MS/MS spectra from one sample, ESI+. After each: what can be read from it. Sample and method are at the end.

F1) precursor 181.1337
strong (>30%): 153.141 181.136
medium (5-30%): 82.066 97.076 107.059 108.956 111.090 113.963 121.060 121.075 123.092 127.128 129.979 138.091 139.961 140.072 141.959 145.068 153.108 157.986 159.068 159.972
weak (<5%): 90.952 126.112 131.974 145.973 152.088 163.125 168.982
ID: By mass alone: 123.092 C7H11N2+, 97.076 C5H9N2+, 82.066 C5H8N+. Elutes at 1.7 min.

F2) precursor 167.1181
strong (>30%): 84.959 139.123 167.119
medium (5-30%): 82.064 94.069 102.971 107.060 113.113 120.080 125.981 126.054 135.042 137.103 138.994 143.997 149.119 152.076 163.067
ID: Likely formula C9H14N2O ([M+H]+, ion C9H15N2O+). Estimated probability 0.81. Elutes at 1.7 min.
Peak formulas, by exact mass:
  107.060 C6H7N2+ loss of C3H8O
  120.080 C8H10N+ loss of CH5NO
  139.123 C8H15N2+ loss of CO
  167.119 C9H15N2O+ (precursor)
Ranked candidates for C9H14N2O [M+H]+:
  spiro[1-azabicyclo[2.2.1]heptane-7,3'-pyrrolidine]-2'-one, O=C1NCCC12C1CCN2CC1 0.14
  3,4,4a,5,6,7-hexahydro-2H-cinnoline-1-carbaldehyde, O=CN1NCCC2CCCC=C21 0.03
  N-(6-ethyl-4-methyl-3,4-dihydropyridin-2-yl)formamide, CCC1=CC(C)CC(NC=O)=N1 0.03
  not listed 0.80

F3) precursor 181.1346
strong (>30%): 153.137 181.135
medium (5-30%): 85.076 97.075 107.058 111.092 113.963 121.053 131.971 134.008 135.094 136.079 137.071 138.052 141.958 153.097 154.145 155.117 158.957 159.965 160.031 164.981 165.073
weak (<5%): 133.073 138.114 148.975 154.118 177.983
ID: By mass alone: 111.092 C6H11N2+, 85.076 C4H9N2+. Elutes at 1.8 min.

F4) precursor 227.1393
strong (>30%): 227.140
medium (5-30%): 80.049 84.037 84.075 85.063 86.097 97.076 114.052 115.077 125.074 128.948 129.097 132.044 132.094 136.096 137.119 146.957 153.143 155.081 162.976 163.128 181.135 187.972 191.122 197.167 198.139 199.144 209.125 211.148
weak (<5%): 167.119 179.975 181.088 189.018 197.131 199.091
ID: Tentative composition C11H19N2O3+. Elutes at 1.7 min.

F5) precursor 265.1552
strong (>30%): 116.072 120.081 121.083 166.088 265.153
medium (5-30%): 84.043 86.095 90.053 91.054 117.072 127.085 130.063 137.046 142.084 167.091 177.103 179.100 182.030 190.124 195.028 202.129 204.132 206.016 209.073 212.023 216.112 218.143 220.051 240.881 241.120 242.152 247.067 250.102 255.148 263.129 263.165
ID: Likely formula C14H20N2O3 ([M+H]+, ion C14H21N2O3+). Estimated probability 0.83. Elutes at 1.8 min.
Peak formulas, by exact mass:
  86.095 C5H12N+
  91.054 C7H7+
  116.072 C5H10NO2+
  120.081 C8H10N+
  177.103 C10H13N2O+ loss of C4H8O2
  190.124 C12H16NO+ loss of C2H5NO2
  265.153 C14H21N2O3+ (precursor)
Ranked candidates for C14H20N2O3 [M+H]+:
  2-(5-aminopentanoylamino)-3-phenylpropanoic acid, NCCCCC(=O)NC(Cc1ccccc1)C(=O)O 0.20
  not listed 0.80

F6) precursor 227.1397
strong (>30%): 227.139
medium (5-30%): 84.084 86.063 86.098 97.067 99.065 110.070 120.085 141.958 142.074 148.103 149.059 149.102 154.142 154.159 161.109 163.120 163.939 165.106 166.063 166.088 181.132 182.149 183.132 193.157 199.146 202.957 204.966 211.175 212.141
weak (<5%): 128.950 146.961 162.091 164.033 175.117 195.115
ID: The ion is C11H19N2O3+. This scan alone may not settle the call. Elutes at 1.7 min.

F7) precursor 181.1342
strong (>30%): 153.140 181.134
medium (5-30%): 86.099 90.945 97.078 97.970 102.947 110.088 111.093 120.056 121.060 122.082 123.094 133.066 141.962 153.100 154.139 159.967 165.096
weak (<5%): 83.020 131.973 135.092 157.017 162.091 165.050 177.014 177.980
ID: The ion is C10H17N2O+. This scan alone may not settle the call. Elutes at 1.8 min.

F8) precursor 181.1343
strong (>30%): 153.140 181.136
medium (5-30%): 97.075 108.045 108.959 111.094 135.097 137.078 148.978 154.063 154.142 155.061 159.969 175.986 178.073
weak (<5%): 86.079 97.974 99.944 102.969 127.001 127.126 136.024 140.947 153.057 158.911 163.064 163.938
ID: Precursor loses CO to 153.140. By mass alone: 108.045 C6H6NO+. Elutes at 1.8 min.

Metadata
Study organism: Homo sapiens
Mass spectrometer: maXis
Setting: anaerobic
Medium: reinforced clostridial medium
Extract: SPE, 100% methanol elution
Material: culture supernatant
Method: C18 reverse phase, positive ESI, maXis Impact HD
Strain: Parabacteroides merdae CL09T00C40
Project: HMP cultures full set
